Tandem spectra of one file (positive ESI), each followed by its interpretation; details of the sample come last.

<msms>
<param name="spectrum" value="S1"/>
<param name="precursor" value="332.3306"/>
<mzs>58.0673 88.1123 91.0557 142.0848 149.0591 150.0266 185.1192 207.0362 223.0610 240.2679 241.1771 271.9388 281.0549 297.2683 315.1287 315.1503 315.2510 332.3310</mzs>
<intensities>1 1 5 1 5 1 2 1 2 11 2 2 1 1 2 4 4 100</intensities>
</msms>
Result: [M]+ of C23H42N; a weak lead is Benzyl-dimethyl-tetradecylammonium, CCCCCCCCCCCCCC[N+](C)(C)Cc1ccccc1 or something close to it. Eluted at 1.5 min.

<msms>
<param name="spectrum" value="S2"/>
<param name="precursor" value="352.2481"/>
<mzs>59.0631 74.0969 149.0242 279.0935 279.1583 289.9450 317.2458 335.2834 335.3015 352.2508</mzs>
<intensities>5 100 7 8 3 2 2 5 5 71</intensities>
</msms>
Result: Candidate ion formulas, none certain: C20H34NO4+ (40% of fragment height). Fragments with one fitting formula: 74.0969 C4H12N+. Eluted at 1.5 min.

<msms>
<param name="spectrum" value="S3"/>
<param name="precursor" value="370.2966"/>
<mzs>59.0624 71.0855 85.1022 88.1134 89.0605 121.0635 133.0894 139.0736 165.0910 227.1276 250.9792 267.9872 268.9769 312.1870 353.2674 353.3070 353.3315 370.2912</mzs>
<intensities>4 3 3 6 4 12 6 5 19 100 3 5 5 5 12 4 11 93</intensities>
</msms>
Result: Candidate ion formulas, none certain: C21H40NO4+ (46% of fragment height). Assuming C21H40NO4+: peaks explained: 353.2674 C21H37O4+, 227.1276 C12H19O4+, 165.0910 C10H13O2+, 121.0635 C8H9O+. Eluted at 1.6 min.

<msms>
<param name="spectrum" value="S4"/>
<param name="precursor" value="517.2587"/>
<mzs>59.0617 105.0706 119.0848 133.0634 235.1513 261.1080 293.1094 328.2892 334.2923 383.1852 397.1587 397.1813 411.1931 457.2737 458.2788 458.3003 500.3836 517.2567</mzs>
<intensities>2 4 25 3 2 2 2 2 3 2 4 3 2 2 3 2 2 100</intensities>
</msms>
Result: Fragments with one fitting formula: 119.0848 C9H11+, 105.0706 C8H9+. Eluted at 1.8 min.

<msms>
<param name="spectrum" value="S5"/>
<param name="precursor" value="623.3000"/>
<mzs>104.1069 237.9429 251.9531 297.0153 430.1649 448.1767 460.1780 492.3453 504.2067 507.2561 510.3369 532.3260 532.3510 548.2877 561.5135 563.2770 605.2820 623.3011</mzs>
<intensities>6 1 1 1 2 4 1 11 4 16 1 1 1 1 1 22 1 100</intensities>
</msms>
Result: Neutral losses: C2H4O2 to 563.2770. Fragments with one fitting formula: 104.1069 C5H14NO+. Commonly read as 104.1069 (choline), though other structures fit. Eluted at 2.0 min.

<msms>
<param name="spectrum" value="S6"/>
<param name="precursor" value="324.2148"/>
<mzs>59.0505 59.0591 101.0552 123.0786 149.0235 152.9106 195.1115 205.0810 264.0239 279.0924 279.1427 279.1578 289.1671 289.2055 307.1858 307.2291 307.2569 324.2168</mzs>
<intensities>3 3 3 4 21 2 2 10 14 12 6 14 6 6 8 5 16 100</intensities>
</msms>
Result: Tentative composition C18H30NO4+. A better scan would help confirm this. Eluted at 2.6 min.

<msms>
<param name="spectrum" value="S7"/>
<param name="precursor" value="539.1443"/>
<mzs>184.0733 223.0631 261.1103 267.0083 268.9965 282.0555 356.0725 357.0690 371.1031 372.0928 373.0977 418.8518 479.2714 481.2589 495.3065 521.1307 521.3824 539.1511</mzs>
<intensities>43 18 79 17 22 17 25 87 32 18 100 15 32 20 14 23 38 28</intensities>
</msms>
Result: Candidate ion formulas, none certain: C30H23N2O8+ (70% of fragment height). Neutral losses: H2O to 521.1307. Eluted at 3.0 min.

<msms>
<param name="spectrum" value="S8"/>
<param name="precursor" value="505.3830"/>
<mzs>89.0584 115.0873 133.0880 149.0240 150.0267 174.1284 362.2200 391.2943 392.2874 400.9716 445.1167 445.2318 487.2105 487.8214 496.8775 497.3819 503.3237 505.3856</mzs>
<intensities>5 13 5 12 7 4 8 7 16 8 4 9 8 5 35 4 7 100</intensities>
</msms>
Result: Fragments with one fitting formula: 174.1284 C12H16N+, 115.0873 C5H11N2O+. Eluted at 3.8 min.

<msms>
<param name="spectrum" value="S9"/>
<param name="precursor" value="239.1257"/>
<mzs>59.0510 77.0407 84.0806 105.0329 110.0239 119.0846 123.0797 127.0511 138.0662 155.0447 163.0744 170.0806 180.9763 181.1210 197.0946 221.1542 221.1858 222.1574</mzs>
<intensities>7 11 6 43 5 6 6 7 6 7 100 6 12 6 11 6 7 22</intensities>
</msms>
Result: Tentative composition C11H20NaO4+. This spectrum alone may not be enough to confirm it. Eluted at 4.0 min.

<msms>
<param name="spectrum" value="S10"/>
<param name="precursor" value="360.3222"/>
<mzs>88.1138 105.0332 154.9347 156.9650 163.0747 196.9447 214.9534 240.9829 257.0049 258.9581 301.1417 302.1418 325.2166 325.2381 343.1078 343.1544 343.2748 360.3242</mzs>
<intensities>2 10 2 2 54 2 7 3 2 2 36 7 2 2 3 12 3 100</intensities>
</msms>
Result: Tentative composition C22H43NNaO+. This ion alone may not settle the call. Eluted at 4.1 min.

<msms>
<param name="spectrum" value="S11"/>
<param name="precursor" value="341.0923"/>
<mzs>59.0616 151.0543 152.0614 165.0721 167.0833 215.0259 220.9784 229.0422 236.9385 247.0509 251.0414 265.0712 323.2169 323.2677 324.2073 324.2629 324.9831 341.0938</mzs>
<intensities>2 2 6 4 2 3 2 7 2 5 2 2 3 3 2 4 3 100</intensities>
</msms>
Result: Tentative composition C19H18O4P+. Eluted at 5.5 min.

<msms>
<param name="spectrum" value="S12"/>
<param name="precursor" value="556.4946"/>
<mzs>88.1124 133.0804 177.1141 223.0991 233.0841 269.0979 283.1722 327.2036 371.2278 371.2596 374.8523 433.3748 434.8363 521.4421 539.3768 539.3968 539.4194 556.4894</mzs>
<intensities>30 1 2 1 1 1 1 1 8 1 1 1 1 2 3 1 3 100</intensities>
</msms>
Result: Candidate ion formulas, none certain: C33H66NO5+ (46% of fragment height). Fragments with one fitting formula: 88.1124 C5H14N+. Eluted at 5.8 min.

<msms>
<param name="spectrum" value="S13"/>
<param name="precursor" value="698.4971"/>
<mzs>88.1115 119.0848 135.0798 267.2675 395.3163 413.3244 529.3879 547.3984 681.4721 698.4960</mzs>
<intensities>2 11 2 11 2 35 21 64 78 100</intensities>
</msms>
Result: Tentative composition C42H68NO7+. (p = 0.64). Eluted at 5.8 min.
Peaks: 119.0848: C9H11+ | 267.2675: C18H35O+ | 413.3244: C24H45O5+ | 529.3879: C33H53O5+ | 547.3984: C33H55O6+ | 681.4721: C42H65O7+ (NH3 lost) | 698.4960: C42H68NO7+ (precursor)
Structure candidates for C42H64O7 [M+NH4]+, most likely first: CCCCCCCCCCCCCCCCCC(=O)OCC(O)C1OC(c2ccc(C)c(C)c2)OC2COC(c3ccc(C)c(C)c3)OC21 (23%) | something else (77%)

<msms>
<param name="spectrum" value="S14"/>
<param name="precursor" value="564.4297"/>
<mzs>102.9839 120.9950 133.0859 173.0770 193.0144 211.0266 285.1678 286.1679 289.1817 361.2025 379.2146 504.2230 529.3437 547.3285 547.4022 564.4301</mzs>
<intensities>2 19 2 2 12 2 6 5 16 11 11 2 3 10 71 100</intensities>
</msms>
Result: [M+NH4]+ of C30H58O6S; a weak lead is Propanoic acid, 3,3'-sulfonylbis-, didodecyl ester, CCCCCCCCCCCCOC(=O)CCS(=O)(=O)CCC(=O)OCCCCCCCCCCCC or something close to it. (p = 0.60). Eluted at 5.9 min.
Peaks: 120.9950: C3H5O3S+ | 289.1817: C15H29O3S+ | 379.2146: C18H35O6S+ | 547.4022: C30H59O6S+ (NH3 lost) | 564.4301: C30H62NO6S+ (precursor)
Structure candidates for C30H58O6S [M+NH4]+, most likely first: Propanoic acid, 3,3'-sulfonylbis-, didodecyl ester, CCCCCCCCCCCCOC(=O)CCS(=O)(=O)CCC(=O)OCCCCCCCCCCCC (60%) | something else (40%)

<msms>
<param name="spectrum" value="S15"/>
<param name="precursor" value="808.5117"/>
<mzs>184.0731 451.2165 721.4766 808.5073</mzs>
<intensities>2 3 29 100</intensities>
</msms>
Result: Tentative composition C42H76NNaO10P+. This ion alone may not settle the call. (p = 0.73). Eluted at 6.3 min.

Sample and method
Run type: standard
Material: lipid standards
Method: reversed-phase LC-MS QTOF positive mode
Data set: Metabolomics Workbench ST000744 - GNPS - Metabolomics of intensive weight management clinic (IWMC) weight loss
Tags: Metabolomics Workbench, ST000744, MS analysis
MassIVE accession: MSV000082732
